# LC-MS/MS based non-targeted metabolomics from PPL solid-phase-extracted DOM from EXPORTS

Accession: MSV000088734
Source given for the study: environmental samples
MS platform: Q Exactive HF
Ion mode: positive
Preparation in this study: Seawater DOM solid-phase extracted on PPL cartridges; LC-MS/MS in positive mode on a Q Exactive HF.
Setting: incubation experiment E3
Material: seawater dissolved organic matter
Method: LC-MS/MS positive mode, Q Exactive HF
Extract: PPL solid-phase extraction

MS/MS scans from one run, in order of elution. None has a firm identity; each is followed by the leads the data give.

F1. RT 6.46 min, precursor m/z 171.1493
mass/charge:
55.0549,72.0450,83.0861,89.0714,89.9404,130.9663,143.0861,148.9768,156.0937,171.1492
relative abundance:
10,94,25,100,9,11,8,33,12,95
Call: [M+H]+ of C9H18N2O; best candidate, uncertain: 3-Cyclohexyl-1,1-dimethylurea, CN(C)C(=O)NC1CCCCC1. (p = 0.55).
Peak assignments: 55.0549 = C4H7+ | 72.0450 = C3H6NO+ loss of C6H13N | 83.0861 = C6H11+ loss of C3H8N2O | 89.0714 = C3H9N2O+ loss of C6H10 | 171.1492 = C9H19N2O+ (precursor)
Ranked candidates for C9H18N2O [M+H]+: 3-Cyclohexyl-1,1-dimethylurea, CN(C)C(=O)NC1CCCCC1 0.55 | something else 0.45

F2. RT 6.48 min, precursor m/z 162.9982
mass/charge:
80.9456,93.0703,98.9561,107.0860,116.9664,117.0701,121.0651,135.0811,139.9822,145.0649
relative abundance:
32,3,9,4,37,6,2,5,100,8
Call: Likely inorganic or metal-containing ion. A better scan would help confirm this. (p = 0.78)

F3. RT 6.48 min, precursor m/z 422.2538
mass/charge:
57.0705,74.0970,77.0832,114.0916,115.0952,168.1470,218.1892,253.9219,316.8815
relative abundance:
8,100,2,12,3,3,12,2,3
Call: By mass alone: 114.0916 C6H12NO+, 74.0970 C4H12N+, 57.0705 C4H9+. Tentative formulas, best first: C23H36NO6+, score 0.64. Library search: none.

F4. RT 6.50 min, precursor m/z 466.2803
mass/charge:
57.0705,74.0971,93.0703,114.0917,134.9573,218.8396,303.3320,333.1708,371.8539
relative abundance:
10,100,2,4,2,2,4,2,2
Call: Tentative formulas, best first: C25H40NO7+, score 0.81. Assuming C25H40NO7+: peaks explained: 74.0971 C4H12N+, 57.0705 C4H9+. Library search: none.

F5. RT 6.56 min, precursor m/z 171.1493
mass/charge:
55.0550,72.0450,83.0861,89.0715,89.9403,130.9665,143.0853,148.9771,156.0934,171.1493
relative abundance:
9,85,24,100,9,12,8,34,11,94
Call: [M+H]+ of C9H18N2O; best candidate, uncertain: 3-Cyclohexyl-1,1-dimethylurea, CN(C)C(=O)NC1CCCCC1. (p = 0.55).
Peak assignments: 55.0550 = C4H7+ | 72.0450 = C3H6NO+ loss of C6H13N | 83.0861 = C6H11+ loss of C3H8N2O | 89.0715 = C3H9N2O+ loss of C6H10 | 171.1493 = C9H19N2O+ (precursor)
Ranked candidates for C9H18N2O [M+H]+: 3-Cyclohexyl-1,1-dimethylurea, CN(C)C(=O)NC1CCCCC1 0.55 | something else 0.45

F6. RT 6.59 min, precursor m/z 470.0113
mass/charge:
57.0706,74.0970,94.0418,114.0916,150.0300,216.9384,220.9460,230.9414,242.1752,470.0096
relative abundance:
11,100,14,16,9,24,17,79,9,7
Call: By mass alone: 150.0300 C6H4N3O2+, 114.0916 C6H12NO+, 74.0970 C4H12N+. Tentative formulas, best first: C20H12N3O7S2+, score 0.12. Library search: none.

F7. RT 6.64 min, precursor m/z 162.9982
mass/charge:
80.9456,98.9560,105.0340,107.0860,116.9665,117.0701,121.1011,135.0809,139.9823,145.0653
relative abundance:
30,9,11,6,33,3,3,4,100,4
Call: Likely inorganic or metal-containing ion. A better scan would help confirm this. (p = 0.78)

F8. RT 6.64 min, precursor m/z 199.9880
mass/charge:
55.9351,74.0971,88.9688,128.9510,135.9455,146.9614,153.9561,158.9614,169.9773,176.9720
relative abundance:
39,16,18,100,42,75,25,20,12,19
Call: Likely inorganic or metal-containing ion. (p = 0.80)
